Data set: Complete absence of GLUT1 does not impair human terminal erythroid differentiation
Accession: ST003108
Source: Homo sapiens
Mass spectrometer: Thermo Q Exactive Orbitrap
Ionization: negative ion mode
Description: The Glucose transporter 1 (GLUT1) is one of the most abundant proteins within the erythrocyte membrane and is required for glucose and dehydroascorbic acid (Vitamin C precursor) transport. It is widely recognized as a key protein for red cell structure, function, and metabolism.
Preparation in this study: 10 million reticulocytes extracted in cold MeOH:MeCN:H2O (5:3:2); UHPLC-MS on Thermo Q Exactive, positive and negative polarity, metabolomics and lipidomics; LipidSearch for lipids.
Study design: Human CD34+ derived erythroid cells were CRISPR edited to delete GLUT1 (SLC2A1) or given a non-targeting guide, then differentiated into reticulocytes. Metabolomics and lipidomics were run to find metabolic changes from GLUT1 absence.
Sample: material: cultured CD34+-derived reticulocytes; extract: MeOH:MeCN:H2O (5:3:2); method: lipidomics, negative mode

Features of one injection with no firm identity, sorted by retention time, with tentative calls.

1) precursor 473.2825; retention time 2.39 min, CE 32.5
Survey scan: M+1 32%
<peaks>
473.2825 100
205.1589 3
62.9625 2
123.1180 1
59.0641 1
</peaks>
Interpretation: Best ion formula, uncertain: C28H42O4P-. Likely class: Organic phosphoric acids and derivatives.
Fragment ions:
473.2825: C28H42O4P- precursor
205.1589: C14H21O-
123.1180: C9H15-
Chance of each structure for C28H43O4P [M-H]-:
CC(C)(C)CC(C)(C)c1ccc(OP(=O)(O)Oc2ccc(C(C)(C)CC(C)(C)C)cc2)cc1, p=0.33
bis(2,3-dibutylphenyl) hydrogen phosphate, CCCCc1cccc(OP(=O)(O)Oc2cccc(CCCC)c2CCCC)c1CCCC, p=0.11
bis(4-octylphenyl) hydrogen phosphate, CCCCCCCCc1ccc(OP(=O)(O)Oc2ccc(CCCCCCCC)cc2)cc1, p=0.10
bis[4-(2,4,4-trimethylpentyl)phenyl] hydrogen phosphate, CC(Cc1ccc(OP(=O)(O)Oc2ccc(CC(C)CC(C)(C)C)cc2)cc1)CC(C)(C)C, p=0.04
bis[4-(2-methylheptan-2-yl)phenyl] hydrogen phosphate, CCCCCC(C)(C)c1ccc(OP(=O)(O)Oc2ccc(C(C)(C)CCCCC)cc2)cc1, p=0.04
other, p=0.38

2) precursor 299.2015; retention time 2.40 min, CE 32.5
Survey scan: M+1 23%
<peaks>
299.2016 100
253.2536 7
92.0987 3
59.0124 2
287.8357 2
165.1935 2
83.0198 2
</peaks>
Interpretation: Best ion formula, uncertain: C20H27O2-. This scan alone may not settle the call.

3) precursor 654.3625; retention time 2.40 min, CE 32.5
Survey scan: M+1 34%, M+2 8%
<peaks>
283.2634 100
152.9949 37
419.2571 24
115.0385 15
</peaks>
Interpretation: A weak lead: PS 23:0, C29H56NO10P, [M+HCOO]-.
Fragment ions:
283.2634: C18H35O2-
152.9949: C3H6O5P-
115.0385: C5H7O3-

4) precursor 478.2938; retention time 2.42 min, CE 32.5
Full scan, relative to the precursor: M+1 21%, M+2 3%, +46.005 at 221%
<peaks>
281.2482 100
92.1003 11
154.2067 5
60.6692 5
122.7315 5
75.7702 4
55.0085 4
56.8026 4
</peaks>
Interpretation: Best ion formula, uncertain: C23H45NO7P-.

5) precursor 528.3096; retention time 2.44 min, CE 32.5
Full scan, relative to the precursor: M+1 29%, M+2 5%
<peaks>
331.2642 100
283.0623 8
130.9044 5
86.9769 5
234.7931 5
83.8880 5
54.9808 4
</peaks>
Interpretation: Best ion formula, uncertain: C27H47NO7P-.

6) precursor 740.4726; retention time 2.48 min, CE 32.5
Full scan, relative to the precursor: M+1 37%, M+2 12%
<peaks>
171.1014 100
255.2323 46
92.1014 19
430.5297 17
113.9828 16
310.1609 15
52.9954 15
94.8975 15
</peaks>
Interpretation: Candidate ion formulas, none certain: C43H66NO9- (60% of fragment height).

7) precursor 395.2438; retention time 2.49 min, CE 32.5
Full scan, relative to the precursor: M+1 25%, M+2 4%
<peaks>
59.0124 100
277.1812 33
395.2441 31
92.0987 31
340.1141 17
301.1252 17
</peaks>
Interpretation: Best ion formula, uncertain: C22H35O6-.

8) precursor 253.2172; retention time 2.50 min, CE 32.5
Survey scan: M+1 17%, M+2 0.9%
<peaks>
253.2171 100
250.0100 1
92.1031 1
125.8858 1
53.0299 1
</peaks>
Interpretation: Ion formula C16H29O2-; adduct and structure open.

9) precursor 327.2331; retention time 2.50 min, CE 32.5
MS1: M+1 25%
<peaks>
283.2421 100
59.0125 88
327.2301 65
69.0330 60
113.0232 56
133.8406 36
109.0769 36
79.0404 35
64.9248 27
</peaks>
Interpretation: Ion C22H31O2-, likely [M-H]- of C22H32O2; structure open.

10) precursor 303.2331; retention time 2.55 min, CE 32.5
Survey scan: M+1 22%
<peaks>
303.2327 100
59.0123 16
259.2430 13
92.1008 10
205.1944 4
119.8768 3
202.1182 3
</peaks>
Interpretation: Ion formula C20H31O2-; adduct and structure open. This scan alone may not settle the call.

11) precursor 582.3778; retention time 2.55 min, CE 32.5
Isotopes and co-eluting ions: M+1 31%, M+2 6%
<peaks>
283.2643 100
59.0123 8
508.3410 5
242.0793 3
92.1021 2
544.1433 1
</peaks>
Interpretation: Ion formula C28H57NO9P-; adduct and structure open. This scan alone may not settle the call.

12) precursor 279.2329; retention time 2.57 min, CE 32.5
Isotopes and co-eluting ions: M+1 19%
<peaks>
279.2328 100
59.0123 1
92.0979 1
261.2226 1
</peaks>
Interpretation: Ion formula C18H31O2-; adduct and structure open.

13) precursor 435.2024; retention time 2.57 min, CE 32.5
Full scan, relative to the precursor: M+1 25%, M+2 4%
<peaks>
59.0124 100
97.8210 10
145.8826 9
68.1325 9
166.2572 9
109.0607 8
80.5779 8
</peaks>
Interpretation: Best ion formula, uncertain: C23H31O8-.

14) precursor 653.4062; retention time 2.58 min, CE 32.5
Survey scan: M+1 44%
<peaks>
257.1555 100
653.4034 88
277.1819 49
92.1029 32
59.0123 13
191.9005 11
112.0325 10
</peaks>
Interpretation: Best ion formula, uncertain: C39H57O8-. This scan alone may not settle the call.

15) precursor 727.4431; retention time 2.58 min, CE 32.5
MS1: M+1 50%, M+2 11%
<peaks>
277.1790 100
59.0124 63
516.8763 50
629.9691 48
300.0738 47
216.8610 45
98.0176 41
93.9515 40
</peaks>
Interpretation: Best ion formula, uncertain: C42H63O10-. This scan alone may not settle the call. Much of the strong signal is not assigned to this ion.
